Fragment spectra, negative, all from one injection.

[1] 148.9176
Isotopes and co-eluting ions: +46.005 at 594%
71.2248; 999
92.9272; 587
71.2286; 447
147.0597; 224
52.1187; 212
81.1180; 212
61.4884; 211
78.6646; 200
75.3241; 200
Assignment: Reads as inorganic or metal-containing ion. This scan alone may not settle the call. (p = 0.78). Observed at 28 s. Collision energy 21.5.

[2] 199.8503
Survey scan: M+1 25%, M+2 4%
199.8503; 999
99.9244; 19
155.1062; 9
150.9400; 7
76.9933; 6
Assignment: Reads as inorganic or metal-containing ion. This scan alone may not settle the call. (p = 0.78). Observed at 23 s. Collision energy 21.5.

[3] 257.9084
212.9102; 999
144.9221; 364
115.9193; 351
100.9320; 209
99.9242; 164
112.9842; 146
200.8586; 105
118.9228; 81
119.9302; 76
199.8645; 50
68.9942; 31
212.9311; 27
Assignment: Reads as inorganic or metal-containing ion. (p = 0.80). Observed at 14 s. Collision energy 21.5.

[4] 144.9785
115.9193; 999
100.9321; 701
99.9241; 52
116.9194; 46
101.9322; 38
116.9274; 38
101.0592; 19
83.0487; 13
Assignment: Reads as inorganic or metal-containing ion. (p = 0.80) The spectrum may be mixed. Observed at 14 s. Collision energy 21.5.

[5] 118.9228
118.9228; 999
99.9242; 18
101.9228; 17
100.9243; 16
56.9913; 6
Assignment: Reads as inorganic or metal-containing ion. (p = 0.80). Observed at 35 s. Collision energy 21.5.

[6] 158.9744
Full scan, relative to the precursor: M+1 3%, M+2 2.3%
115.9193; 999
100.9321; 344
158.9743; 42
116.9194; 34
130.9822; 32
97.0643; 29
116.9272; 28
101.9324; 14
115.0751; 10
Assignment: Reads as inorganic or metal-containing ion. (p = 0.80). Observed at 34 s. Collision energy 21.5.

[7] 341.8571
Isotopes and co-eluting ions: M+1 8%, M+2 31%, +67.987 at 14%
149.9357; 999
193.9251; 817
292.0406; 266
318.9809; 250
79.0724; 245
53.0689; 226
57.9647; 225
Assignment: Reads as inorganic or metal-containing ion. (p = 0.65). Observed at 33 s. Collision energy 21.5.

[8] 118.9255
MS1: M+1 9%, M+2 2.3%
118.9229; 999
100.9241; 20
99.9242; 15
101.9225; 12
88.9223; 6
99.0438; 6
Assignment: Reads as inorganic or metal-containing ion. (p = 0.65). Observed at 26 s. Collision energy 21.5.

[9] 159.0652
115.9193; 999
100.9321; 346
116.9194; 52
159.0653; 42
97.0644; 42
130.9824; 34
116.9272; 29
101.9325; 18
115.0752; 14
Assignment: Reads as inorganic or metal-containing ion. (p = 0.80) The spectrum may be mixed. Observed at 32 s. Collision energy 21.5.

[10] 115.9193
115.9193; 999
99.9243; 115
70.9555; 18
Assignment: Reads as inorganic or metal-containing ion. This scan alone may not settle the call. (p = 0.78). Observed at 22 s. Collision energy 21.5.

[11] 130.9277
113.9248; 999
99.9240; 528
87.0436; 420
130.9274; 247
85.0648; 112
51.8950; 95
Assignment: Reads as inorganic or metal-containing ion. (p = 0.80). Observed at 26 s. Collision energy 21.5.

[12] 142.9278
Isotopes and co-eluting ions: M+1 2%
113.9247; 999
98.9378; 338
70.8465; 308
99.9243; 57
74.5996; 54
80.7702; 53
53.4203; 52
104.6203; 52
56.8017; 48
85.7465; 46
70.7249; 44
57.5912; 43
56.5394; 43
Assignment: Reads as inorganic or metal-containing ion. (p = 0.80). Observed at 24 s. Collision energy 21.5.

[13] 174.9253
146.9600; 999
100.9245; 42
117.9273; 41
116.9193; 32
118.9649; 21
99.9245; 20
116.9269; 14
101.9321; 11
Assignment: Reads as inorganic or metal-containing ion. (p = 0.80) The spectrum may be mixed. Observed at 14 s. Collision energy 21.5.

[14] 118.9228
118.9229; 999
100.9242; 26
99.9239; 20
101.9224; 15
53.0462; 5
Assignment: Reads as inorganic or metal-containing ion. (p = 0.80). Observed at 14 s. Collision energy 21.5.

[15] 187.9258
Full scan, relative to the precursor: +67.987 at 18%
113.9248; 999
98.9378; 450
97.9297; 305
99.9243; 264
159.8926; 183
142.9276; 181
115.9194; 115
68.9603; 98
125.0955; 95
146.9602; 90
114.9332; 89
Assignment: Reads as inorganic or metal-containing ion. (p = 0.80). Observed at 27 s. Collision energy 21.5.

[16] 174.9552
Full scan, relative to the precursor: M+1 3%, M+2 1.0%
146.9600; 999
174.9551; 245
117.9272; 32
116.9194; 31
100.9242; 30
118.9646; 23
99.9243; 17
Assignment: Reads as inorganic or metal-containing ion. (p = 0.80). Observed at 34 s. Collision energy 21.5.

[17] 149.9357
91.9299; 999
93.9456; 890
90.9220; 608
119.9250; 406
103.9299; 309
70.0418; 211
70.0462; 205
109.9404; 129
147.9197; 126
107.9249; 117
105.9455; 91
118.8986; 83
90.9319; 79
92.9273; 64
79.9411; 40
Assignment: Reads as inorganic or metal-containing ion. (p = 0.80). Observed at 35 s. Collision energy 21.5.

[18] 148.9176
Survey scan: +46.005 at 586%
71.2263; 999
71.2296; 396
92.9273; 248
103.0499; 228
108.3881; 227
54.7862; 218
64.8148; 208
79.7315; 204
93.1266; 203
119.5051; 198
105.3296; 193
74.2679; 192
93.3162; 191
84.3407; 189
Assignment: Reads as inorganic or metal-containing ion. This scan alone may not settle the call. (p = 0.78). Observed at 17 s. Collision energy 21.5.

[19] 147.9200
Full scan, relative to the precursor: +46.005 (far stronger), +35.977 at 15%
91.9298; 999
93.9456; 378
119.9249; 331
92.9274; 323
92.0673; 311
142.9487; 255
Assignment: Reads as inorganic or metal-containing ion. This scan alone may not settle the call. (p = 0.78). Observed at 26 s. Collision energy 21.5.

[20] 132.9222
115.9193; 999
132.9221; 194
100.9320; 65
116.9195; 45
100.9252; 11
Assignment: Reads as inorganic or metal-containing ion. This scan alone may not settle the call. (p = 0.78). Observed at 33 s. Collision energy 21.5.

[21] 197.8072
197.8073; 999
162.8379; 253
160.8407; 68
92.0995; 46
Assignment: Reads as inorganic or metal-containing ion. This scan alone may not settle the call. (p = 0.77). Observed at 25 s. Collision energy 21.5.

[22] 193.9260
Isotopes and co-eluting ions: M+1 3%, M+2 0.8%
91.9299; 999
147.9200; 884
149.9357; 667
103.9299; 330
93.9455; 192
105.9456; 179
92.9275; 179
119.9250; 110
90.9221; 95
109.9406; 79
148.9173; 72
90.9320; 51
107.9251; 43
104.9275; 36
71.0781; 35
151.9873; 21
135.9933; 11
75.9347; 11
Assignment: Reads as inorganic or metal-containing ion. (p = 0.80). Observed at 34 s. Collision energy 21.5.

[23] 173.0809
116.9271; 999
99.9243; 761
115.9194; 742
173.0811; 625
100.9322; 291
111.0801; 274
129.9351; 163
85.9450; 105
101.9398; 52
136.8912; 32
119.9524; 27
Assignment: Reads as inorganic or metal-containing ion. (p = 0.80). Observed at 18 s. Collision energy 21.5.

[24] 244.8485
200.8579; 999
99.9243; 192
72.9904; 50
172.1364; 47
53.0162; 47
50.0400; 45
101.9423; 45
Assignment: Reads as inorganic or metal-containing ion. (p = 0.65). Observed at 18 s. Collision energy 21.5.

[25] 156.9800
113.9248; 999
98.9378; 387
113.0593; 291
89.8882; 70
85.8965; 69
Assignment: Reads as inorganic or metal-containing ion. (p = 0.80). Observed at 28 s. Collision energy 21.5.

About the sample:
Organism: Solanum lycopersicum
Mass spectrometer: Thermo Q Exactive Plus Orbitrap
Method: C30 reversed phase, negative mode
Material: roots
Extract: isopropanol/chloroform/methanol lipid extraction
Treatment: control (no waterlogging)
Strain: Moneymaker
Sample: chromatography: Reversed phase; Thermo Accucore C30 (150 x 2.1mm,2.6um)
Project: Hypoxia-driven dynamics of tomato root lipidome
